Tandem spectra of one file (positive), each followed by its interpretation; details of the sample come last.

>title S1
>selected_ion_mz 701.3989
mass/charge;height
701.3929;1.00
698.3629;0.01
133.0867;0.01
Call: The ion is C30H62NaO16+. This ion alone may not settle the call. tR 3.6 min.

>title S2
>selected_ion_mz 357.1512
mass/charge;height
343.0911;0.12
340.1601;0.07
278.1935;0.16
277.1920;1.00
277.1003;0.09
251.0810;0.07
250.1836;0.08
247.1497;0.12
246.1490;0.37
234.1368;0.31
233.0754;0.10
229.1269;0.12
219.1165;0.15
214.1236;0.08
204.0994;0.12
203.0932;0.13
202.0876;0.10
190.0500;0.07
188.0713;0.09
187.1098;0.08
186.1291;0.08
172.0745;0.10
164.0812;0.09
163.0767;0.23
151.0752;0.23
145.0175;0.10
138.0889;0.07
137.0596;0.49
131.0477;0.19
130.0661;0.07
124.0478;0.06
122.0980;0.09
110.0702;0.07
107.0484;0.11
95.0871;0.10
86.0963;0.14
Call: Likely formula C16H24N2O5S ([M+H]+, ion C16H25N2O5S+). tR 3.6 min.

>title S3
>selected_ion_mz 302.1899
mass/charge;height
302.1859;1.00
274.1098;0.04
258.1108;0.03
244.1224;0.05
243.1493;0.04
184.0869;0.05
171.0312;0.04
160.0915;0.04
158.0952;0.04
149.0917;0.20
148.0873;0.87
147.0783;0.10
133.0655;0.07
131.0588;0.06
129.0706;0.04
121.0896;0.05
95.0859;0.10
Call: Formula candidates: C15H29NO3P+ 0.17; C17H24N3O2+ 0.09. tR 3.6 min.

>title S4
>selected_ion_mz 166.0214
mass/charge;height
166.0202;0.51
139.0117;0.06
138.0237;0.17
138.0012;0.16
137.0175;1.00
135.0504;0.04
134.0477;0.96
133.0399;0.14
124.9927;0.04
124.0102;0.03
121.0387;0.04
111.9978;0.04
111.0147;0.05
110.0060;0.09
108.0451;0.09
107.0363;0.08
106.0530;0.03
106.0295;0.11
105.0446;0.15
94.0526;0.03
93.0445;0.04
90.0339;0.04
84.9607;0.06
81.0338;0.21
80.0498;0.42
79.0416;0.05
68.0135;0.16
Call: No confident match or formula. tR 3.6 min.

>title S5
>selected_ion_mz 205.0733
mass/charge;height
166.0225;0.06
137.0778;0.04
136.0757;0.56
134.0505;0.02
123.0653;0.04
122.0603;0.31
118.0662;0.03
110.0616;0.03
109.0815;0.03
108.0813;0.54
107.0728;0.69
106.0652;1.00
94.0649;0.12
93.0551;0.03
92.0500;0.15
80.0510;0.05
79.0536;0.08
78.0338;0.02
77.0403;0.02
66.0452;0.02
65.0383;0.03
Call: Small ions: 136.0757 C8H10NO+, 106.0652 C7H8N+, 94.0649 C6H8N+, 79.0536 C6H7+. Possible markers: 136.0757 (tyrosine immonium). tR 3.6 min.

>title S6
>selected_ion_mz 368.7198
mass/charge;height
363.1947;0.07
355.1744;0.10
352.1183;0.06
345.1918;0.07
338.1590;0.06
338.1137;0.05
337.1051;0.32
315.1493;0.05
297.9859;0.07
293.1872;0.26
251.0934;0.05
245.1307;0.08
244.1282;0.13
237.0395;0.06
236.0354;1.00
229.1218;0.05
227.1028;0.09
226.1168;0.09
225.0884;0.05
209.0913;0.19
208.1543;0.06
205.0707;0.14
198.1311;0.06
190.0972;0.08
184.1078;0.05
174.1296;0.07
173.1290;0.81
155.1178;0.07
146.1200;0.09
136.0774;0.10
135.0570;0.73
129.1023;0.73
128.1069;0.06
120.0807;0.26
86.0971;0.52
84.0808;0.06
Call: Small ions: 128.1069 C7H14NO+, 120.0807 C8H10N+, 84.0808 C5H10N+. Possible markers: 120.0807 (phenylalanine immonium). tR 3.7 min.

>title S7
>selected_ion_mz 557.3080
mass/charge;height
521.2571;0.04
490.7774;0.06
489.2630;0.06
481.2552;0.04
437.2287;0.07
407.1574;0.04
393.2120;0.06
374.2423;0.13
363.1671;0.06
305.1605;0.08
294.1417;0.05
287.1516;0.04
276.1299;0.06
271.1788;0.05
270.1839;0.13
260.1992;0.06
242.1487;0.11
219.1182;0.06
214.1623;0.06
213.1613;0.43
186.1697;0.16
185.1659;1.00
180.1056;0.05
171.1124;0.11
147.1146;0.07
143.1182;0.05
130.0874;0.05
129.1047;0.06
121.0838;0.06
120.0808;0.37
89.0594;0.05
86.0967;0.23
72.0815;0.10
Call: Small ions: 120.0808 C8H10N+, 89.0594 C4H9O2+, 86.0967 C5H12N+. Possible markers: 120.0808 (phenylalanine immonium), 86.0967 (leucine or isoleucine immonium). tR 3.7 min.

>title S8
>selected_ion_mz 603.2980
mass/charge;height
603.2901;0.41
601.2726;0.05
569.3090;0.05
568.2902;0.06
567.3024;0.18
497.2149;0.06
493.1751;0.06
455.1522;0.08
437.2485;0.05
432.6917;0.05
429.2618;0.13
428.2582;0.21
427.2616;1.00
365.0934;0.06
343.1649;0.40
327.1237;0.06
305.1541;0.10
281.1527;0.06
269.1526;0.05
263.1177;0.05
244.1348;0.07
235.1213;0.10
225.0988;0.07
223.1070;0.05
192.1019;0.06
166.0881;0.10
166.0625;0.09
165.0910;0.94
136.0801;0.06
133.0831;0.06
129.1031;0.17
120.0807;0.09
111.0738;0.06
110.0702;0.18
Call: Small ions: 120.0807 C8H10N+, 110.0702 C5H8N3+. Possible markers: 110.0702 (histidine immonium). tR 3.8 min.

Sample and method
Organism or sample type: Homo sapiens
Acquired on: maXis
Preparation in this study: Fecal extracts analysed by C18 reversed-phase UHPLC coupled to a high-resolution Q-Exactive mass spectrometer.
Study design: Untargeted metabolomics of human fecal samples from people with inflammatory bowel disease (Crohn's disease, ulcerative colitis) and healthy people, to relate metabolite profiles to disease group and severity. Runs include extraction blanks, no-injection blanks and standard mixes.
Clinical group: Crohn's disease
Material: feces
Dataset: IBD Severity Part 2 Human Samples
Tags: Human, IBD, Fecal, Serum
